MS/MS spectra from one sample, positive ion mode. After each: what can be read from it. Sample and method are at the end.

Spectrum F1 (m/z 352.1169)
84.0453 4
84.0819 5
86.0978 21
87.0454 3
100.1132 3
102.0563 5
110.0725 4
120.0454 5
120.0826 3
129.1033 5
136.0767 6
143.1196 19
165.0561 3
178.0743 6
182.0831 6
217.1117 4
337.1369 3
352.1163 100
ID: Low-mass fragments fit 136.0767 C8H10NO+, 129.1033 C6H13N2O+, 84.0453 C4H6NO+. Commonly read as 136.0767 (tyrosine immonium), 84.0453 (glutamate or glutamine fragment), though other structures fit. tR 104 s.

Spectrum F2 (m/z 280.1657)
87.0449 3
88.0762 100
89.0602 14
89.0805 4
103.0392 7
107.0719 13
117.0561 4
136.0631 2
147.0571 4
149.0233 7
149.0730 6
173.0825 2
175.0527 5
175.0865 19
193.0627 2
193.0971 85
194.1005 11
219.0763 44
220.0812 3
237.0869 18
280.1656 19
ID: Main product ions: 193.0971 C10H13N2O2+, 175.0865 C10H11N2O+, 88.0762 C4H10NO+. Ion formula probably C14H22N3O3+. Confidence 0.52. tR 104 s.

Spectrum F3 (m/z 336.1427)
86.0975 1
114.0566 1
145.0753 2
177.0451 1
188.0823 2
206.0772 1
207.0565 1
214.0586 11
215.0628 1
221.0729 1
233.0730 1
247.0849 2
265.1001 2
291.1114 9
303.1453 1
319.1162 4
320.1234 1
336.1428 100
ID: Ion formula probably C16H19N5NaO2+. A better scan would help confirm this. Confidence 0.70. tR 104 s.

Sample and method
Sample origin: Homo sapiens
MS platform: Q Exactive
Preparation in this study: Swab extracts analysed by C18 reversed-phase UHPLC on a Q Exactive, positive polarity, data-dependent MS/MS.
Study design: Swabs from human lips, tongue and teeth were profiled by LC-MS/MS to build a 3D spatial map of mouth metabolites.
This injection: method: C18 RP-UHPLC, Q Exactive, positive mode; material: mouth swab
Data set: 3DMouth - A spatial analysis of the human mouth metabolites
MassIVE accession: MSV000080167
